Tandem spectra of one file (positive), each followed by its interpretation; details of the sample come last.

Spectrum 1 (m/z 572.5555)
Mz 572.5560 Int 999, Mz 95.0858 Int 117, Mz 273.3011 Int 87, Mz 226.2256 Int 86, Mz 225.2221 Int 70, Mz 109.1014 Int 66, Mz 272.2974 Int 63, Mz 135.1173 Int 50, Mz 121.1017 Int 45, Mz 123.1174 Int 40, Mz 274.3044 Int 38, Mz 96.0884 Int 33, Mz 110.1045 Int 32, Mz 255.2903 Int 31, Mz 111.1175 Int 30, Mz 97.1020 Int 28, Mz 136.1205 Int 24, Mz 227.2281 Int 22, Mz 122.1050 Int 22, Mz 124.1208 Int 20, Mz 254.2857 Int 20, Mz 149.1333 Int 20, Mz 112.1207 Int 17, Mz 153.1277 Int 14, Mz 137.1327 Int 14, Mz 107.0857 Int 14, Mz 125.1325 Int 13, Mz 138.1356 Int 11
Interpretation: By mass alone: 153.1277 C10H17O+, 149.1333 C11H17+, 137.1327 C10H17+, 135.1173 C10H15+, 125.1325 C9H17+, 123.1174 C9H15+, 121.1017 C9H13+, 111.1175 C8H15+, 109.1014 C8H13+, 107.0857 C8H11+, 97.1020 C7H13+, 95.0858 C7H11+. RT 973 s.

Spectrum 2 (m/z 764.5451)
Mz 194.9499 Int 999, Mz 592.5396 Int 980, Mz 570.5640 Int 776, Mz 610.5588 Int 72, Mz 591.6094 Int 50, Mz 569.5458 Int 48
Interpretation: Tentative composition C40H79NO10P+. A better scan would help confirm this. RT 977 s.

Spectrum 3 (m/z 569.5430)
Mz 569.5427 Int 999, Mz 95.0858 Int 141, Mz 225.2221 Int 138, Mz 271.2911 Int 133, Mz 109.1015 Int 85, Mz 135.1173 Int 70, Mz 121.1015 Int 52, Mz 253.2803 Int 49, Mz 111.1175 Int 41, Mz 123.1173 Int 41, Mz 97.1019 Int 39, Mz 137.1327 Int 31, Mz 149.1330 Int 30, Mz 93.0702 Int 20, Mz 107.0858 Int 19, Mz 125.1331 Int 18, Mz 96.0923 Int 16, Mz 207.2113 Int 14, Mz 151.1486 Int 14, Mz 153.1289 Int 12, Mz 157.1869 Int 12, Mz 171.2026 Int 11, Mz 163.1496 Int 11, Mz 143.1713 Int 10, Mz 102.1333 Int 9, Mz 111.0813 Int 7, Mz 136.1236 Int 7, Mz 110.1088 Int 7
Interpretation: By mass alone: 151.1486 C11H19+, 149.1330 C11H17+, 137.1327 C10H17+, 135.1173 C10H15+, 125.1331 C9H17+, 123.1173 C9H15+, 121.1015 C9H13+, 111.1175 C8H15+, 111.0813 C7H11O+, 109.1015 C8H13+, 107.0858 C8H11+, 97.1019 C7H13+, 95.0858 C7H11+, 93.0702 C7H9+. RT 980 s.

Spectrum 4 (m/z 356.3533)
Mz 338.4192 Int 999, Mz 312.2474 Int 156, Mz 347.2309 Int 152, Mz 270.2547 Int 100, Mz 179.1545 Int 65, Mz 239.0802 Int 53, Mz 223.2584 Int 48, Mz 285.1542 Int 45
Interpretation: Ion formula C22H46NO2+; adduct and structure open. Much of the strong signal is not assigned to this ion. RT 984 s.

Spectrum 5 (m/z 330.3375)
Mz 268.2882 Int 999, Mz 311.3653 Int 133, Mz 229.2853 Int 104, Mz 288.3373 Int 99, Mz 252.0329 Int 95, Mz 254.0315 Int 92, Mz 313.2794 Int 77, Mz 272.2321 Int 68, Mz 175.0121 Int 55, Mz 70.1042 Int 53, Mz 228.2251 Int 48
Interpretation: Tentative composition C20H44NO2+. Much of the strong signal is not assigned to this ion. RT 986 s.

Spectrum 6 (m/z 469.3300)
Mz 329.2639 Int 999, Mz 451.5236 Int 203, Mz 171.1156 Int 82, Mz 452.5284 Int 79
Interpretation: Tentative composition C28H46NaO4+. A better scan would help confirm this. RT 988 s.

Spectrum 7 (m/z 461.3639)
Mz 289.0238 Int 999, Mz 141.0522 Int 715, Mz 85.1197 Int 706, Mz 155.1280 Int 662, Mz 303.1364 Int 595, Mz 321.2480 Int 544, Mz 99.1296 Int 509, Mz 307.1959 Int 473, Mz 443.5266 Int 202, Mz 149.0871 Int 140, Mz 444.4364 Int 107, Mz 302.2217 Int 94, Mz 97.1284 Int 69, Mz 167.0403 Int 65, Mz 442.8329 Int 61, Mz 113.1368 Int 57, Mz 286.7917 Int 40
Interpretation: Ion formula C29H49O4+; adduct and structure open. A better scan would help confirm this. Much of the strong signal is not assigned to this ion. RT 990 s.

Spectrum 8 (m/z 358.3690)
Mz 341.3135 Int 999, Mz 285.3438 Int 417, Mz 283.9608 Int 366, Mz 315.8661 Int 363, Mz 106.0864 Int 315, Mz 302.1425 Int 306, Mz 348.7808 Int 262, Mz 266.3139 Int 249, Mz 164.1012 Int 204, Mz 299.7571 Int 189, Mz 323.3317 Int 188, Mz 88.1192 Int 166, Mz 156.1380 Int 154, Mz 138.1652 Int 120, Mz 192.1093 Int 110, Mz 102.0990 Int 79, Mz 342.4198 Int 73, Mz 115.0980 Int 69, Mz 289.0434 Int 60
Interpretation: Tentative composition C22H48NO2+. RT 992 s.

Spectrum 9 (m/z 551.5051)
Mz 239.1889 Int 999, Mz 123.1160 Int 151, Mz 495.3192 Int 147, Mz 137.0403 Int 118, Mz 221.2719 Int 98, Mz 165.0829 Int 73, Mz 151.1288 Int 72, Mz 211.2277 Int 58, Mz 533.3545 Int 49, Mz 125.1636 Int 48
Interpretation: Ion formula C35H67O4+; adduct and structure open. A better scan would help confirm this. RT 997 s.

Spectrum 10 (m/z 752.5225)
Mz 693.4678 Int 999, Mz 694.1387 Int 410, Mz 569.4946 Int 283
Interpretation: Tentative composition C40H76NNaO8P+. A better scan would help confirm this. RT 1002 s.

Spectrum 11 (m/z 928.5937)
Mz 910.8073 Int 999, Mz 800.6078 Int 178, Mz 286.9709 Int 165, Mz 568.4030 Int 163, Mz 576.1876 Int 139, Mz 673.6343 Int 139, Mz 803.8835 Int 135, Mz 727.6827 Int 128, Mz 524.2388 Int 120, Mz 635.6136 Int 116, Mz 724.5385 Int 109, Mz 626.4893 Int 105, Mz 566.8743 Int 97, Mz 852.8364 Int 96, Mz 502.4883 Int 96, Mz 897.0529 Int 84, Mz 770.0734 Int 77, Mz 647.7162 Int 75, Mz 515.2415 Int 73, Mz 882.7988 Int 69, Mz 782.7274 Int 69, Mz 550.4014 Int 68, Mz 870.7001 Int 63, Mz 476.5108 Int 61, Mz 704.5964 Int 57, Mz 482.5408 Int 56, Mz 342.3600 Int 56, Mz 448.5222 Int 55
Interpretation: Tentative composition C49H87NO13P+. RT 1011 s.

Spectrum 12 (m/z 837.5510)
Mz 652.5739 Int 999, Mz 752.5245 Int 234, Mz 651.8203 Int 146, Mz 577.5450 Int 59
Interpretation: Tentative composition C43H82O13P+. Another ion of the same compound would help confirm this. RT 1014 s.

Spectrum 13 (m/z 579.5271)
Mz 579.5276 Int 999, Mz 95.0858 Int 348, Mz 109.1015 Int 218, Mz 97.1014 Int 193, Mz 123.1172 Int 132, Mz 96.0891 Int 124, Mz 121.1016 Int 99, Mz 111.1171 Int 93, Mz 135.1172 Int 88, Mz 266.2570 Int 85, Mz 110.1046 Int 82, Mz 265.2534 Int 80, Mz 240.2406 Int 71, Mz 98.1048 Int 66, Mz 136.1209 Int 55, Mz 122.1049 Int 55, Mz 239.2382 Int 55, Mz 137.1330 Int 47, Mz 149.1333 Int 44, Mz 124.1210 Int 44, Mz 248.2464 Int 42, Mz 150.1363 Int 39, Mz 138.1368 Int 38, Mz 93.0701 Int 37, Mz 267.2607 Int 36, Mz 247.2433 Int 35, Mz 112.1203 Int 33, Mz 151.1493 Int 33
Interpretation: By mass alone: 149.1333 C11H17+, 137.1330 C10H17+, 135.1172 C10H15+, 123.1172 C9H15+, 121.1016 C9H13+, 111.1171 C8H15+, 109.1015 C8H13+, 97.1014 C7H13+, 95.0858 C7H11+, 93.0701 C7H9+. Tentative formulas, best first: C39H67N2O+ (score 0.09, explains 61%). RT 1016 s.

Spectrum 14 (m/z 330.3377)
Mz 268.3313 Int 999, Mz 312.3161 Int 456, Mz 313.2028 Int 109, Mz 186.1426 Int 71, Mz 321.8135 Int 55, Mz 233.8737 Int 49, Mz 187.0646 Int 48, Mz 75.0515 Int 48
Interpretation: Tentative composition C20H44NO2+. RT 1023 s.

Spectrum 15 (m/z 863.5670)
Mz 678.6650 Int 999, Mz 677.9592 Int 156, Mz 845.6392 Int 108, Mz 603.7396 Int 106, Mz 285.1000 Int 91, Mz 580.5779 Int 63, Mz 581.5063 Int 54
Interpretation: Tentative composition C45H84O13P+. Another ion of the same compound would help confirm this. Much of the strong signal is not assigned to this ion. RT 1024 s.

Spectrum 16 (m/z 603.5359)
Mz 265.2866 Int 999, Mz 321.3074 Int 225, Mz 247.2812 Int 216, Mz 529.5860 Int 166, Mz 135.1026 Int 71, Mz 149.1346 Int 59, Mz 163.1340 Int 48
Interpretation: Tentative composition C39H71O4+. A better scan would help confirm this. RT 1026 s.

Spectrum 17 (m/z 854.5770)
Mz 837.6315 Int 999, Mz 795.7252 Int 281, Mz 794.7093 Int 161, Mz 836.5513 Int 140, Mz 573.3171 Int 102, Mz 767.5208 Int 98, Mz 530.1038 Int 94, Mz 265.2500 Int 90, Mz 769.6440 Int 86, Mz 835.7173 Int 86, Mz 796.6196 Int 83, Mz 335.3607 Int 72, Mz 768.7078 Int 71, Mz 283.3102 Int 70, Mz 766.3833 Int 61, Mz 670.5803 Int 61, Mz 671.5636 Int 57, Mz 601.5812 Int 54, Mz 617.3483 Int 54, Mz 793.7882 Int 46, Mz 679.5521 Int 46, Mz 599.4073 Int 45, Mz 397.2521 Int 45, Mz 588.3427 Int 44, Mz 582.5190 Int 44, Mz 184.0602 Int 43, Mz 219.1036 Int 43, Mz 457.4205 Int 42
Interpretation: Tentative composition C43H85NO13P+. A better scan would help confirm this. Much of the strong signal is not assigned to this ion. RT 1026 s.

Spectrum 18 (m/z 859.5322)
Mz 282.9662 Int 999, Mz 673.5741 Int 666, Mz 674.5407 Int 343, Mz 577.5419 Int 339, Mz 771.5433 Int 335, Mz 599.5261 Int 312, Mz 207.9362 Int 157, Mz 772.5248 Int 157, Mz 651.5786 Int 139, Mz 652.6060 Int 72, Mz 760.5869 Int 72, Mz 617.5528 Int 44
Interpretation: Tentative composition C43H81NaO13P+. Likely class: Glycerophospholipids. A better scan would help confirm this. RT 1027 s.
Peak assignments: m/z 771.5433 C39H80O12P+ loss of C4HNaO; m/z 673.5741 C41H78NaO5+; m/z 617.5528 C40H73O4+; m/z 599.5261 C36H71O6+

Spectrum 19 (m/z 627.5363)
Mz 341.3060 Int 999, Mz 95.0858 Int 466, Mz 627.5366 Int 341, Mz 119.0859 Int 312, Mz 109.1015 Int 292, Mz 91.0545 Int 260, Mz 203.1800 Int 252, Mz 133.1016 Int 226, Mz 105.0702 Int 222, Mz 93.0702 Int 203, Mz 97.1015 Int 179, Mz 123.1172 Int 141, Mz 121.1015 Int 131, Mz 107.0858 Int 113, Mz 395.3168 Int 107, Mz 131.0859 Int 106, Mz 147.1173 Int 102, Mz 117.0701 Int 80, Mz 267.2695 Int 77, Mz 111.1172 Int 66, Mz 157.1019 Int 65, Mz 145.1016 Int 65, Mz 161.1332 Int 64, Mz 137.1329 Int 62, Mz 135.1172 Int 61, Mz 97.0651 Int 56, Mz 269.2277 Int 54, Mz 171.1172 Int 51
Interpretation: Tentative composition C41H71O4+. RT 1028 s.
Peak assignments: m/z 627.5366 C41H71O4+ precursor; m/z 395.3168 C24H43O4+; m/z 341.3060 C21H41O3+; m/z 269.2277 C20H29+; m/z 267.2695 C18H35O+; m/z 203.1800 C15H23+; m/z 171.1172 C13H15+; m/z 161.1332 C12H17+; m/z 157.1019 C12H13+; m/z 147.1173 C11H15+; m/z 145.1016 C11H13+; m/z 137.1329 C10H17+; m/z 135.1172 C10H15+; m/z 133.1016 C10H13+; m/z 131.0859 C10H11+; m/z 123.1172 C9H15+; m/z 121.1015 C9H13+; m/z 119.0859 C9H11+; m/z 117.0701 C9H9+; m/z 111.1172 C8H15+; m/z 109.1015 C8H13+; m/z 107.0858 C8H11+; m/z 105.0702 C8H9+; m/z 97.1015 C7H13+; m/z 97.0651 C6H9O+; m/z 95.0858 C7H11+; m/z 93.0702 C7H9+; m/z 91.0545 C7H7+

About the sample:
Source: Homo sapiens
Acquired on: LTQ Orbitrap Velos
Time: 48 h
Material: cells
Strain: HEK293T
Treatment: viral protein S plasmid
Dataset: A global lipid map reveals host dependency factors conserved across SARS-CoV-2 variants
